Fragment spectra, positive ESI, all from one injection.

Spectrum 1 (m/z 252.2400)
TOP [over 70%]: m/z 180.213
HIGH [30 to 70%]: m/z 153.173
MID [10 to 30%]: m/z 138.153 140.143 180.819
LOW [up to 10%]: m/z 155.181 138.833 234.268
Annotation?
No annotation. RT 32.8 min.

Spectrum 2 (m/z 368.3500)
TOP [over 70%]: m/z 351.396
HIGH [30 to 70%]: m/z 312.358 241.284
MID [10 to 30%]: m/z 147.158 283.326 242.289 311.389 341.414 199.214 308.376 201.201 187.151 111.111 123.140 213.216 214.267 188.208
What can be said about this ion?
Composition C23H46NO2+; not identified further. A better scan would help confirm this. Much of the strong signal is not assigned to this ion. RT 32.9 min.

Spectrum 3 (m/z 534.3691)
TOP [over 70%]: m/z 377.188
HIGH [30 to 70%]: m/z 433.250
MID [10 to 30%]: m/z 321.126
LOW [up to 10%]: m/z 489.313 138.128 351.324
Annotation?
Candidate ion formulas, none certain: C31H53NO4P+ (100% of fragment height). Low-mass fragments fit 138.128 C9H16N+. RT 33.0 min.

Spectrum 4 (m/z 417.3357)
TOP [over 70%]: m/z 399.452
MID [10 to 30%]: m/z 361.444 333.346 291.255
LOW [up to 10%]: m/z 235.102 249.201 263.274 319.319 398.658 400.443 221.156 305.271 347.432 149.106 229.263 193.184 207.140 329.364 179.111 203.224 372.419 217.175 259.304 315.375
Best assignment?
Composition C27H45O3+; not identified further. A better scan would help confirm this. Much of the strong signal is not assigned to this ion. RT 35.5 min.

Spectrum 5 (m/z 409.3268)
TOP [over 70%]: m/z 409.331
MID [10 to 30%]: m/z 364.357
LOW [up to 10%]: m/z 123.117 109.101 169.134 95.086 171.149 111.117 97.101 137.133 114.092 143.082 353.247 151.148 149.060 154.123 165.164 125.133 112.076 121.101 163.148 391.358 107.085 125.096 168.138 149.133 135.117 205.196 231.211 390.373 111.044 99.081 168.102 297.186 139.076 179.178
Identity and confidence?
Ion formula probably C25H45O4+. Confidence 0.77. RT 36.0 min.
Peak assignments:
  95.086: C7H11+
  97.101: C7H13+
  99.081: C6H11O+
  107.085: C8H11+
  109.101: C8H13+
  111.044: C6H7O2+
  111.117: C8H15+
  121.101: C9H13+
  123.117: C9H15+
  125.096: C8H13O+
  125.133: C9H17+
  135.117: C10H15+
  137.133: C10H17+
  139.076: C8H11O2+
  149.060: C9H9O2+
  149.133: C11H17+
  151.148: C11H19+
  163.148: C12H19+
  165.164: C12H21+
  179.178: C13H23+
  205.196: C15H25+
  231.211: C17H27+
  409.331: C25H45O4+ precursor

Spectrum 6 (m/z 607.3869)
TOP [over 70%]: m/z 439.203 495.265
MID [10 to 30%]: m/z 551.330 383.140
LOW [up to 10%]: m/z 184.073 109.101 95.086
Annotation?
Likely formula C38H55O4P ([M+H]+, ion C38H56O4P+). A better scan would help confirm this. Confidence 0.78. RT 36.1 min.
Peak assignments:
  383.140: C22H24O4P+
  439.203: C26H32O4P+
  495.265: C30H40O4P+
  551.330: C34H48O4P+
Structure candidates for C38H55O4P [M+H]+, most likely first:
  CC(C)(C)c1ccc(OP(=O)(Oc2ccc(C(C)(C)C)cc2C(C)(C)C)Oc2ccc(C(C)(C)C)cc2C(C)(C)C)cc1 (in silico) 11%
  (2-tert-butylphenyl) bis(2,4-ditert-butylphenyl) phosphate, CC(C)(C)c1ccc(OP(=O)(Oc2ccccc2C(C)(C)C)Oc2ccc(C(C)(C)C)cc2C(C)(C)C)c(C(C)(C)C)c1 3%
  not listed 86%

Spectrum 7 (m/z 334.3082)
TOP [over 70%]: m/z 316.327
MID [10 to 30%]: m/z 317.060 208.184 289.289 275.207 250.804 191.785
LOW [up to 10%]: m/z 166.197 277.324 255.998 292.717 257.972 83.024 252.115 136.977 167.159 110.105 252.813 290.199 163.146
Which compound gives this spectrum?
Mass differences fit CH3NO to 289.289. Low-mass fragments fit 83.024 C3H3N2O+. RT 39.0 min.

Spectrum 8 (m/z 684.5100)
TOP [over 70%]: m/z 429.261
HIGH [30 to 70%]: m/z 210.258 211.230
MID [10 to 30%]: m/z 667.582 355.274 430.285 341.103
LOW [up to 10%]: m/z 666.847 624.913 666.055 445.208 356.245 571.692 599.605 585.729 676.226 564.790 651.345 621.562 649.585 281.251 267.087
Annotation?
Reads as siloxane background ion. A better scan would help confirm this. Confidence 0.93. RT 39.0 min.

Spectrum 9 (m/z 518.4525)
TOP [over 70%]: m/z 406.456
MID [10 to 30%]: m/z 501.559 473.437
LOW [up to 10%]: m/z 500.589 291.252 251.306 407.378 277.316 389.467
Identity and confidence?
Candidate ion formulas, none certain: C33H60NO3+ (47% of fragment height). RT 39.6 min.

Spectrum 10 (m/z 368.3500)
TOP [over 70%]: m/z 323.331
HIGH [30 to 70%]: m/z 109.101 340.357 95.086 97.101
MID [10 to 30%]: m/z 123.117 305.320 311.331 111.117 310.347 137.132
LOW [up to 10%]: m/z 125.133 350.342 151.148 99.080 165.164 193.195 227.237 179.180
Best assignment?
Ion formula probably C23H46NO2+. Confidence 0.59. RT 40.4 min.
Peak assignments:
  95.086: C7H11+
  97.101: C7H13+
  109.101: C8H13+
  111.117: C8H15+
  123.117: C9H15+
  125.133: C9H17+
  137.132: C10H17+
  151.148: C11H19+
  305.320: C22H41+
  310.347: C21H44N+
  311.331: C21H43O+
  323.331: C22H43O+
  340.357: C22H46NO+
  350.342: C23H44NO+

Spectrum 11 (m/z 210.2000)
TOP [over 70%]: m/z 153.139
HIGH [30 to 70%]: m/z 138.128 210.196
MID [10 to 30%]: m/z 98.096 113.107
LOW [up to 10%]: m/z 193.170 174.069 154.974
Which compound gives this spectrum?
Unassigned. RT 41.1 min.

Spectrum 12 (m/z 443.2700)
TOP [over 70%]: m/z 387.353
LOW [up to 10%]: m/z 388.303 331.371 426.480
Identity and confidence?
Ion formula probably C29H35N2O2+. Much of the strong signal is not assigned to this ion. RT 41.2 min.

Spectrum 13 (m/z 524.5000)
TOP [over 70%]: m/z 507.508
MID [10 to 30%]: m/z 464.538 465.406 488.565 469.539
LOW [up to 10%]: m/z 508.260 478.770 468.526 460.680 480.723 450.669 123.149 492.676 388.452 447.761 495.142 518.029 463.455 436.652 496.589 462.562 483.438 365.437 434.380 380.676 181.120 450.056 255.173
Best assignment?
Ion formula probably C33H66NO3+. A better scan would help confirm this. RT 41.2 min.

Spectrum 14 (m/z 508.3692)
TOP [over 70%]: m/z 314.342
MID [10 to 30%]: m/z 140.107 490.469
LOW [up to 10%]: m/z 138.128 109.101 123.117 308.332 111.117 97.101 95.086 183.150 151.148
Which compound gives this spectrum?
Low-mass fragments fit 138.128 C9H16N+, 109.101 C8H13+. RT 42.8 min.

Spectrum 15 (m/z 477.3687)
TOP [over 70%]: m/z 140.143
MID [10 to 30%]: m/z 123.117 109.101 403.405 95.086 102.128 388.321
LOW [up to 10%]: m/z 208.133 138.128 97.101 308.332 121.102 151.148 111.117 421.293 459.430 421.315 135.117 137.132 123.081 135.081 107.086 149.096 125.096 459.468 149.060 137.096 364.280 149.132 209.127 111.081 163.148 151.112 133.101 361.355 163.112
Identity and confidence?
Candidate ion formulas, none certain: C28H49N2O4+ (83% of fragment height). Low-mass fragments fit 151.148 C11H19+, 140.143 C9H18N+, 138.128 C9H16N+, 137.132 C10H17+, 135.117 C10H15+, 123.117 C9H15+, 121.102 C9H13+, 111.117 C8H15+, 109.101 C8H13+, 102.128 C6H16N+, 97.101 C7H13+, 95.086 C7H11+. RT 43.0 min.

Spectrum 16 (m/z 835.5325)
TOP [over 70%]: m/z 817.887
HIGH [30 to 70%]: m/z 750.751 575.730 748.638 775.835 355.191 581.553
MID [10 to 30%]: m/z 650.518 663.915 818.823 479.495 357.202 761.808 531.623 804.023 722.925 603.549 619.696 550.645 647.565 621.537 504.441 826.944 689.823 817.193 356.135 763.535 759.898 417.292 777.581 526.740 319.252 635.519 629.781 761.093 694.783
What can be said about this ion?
Ion formula probably C48H76NaO10+. Much of the strong signal is not assigned to this ion. RT 45.7 min.

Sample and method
Organism: Homo sapiens
Mass spectrometer: LTQ Orbitrap Velos
Preparation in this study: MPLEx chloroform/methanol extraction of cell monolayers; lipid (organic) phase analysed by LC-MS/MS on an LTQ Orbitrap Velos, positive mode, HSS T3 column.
Sample metadata: treatment: icMERS-CoV infection; time: 48 h; material: primary human airway epithelial cells; method: lipidomics LC-MS/MS positive mode, HSS T3 column, LTQ Orbitrap Velos
Dataset: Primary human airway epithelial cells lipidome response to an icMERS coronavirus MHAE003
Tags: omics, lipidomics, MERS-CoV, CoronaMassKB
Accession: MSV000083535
